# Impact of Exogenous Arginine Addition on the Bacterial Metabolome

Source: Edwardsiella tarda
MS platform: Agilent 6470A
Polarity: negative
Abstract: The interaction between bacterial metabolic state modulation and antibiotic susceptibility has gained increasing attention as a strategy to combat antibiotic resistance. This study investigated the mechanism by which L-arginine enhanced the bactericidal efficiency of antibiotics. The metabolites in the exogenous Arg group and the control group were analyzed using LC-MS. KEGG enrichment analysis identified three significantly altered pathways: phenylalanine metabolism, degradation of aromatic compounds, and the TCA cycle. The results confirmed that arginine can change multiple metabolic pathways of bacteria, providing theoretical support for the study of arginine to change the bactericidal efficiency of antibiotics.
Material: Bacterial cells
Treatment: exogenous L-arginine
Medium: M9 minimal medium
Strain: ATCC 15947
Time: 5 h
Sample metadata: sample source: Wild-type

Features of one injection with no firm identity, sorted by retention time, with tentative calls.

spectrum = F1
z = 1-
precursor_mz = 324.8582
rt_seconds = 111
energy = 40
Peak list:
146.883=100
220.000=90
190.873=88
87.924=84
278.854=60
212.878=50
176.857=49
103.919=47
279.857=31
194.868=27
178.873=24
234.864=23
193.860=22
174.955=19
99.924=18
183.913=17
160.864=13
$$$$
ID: Likely inorganic or metal-containing ion. (p = 0.80)

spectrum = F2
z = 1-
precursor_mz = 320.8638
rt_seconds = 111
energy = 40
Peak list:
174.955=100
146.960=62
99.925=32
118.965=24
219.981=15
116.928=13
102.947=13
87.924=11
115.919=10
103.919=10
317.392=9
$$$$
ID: Likely inorganic or metal-containing ion. (p = 0.80) The spectrum may be mixed.

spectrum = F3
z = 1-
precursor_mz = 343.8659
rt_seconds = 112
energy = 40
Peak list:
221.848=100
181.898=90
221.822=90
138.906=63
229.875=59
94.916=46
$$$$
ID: Likely inorganic or metal-containing ion. (p = 0.80) The spectrum may be mixed.
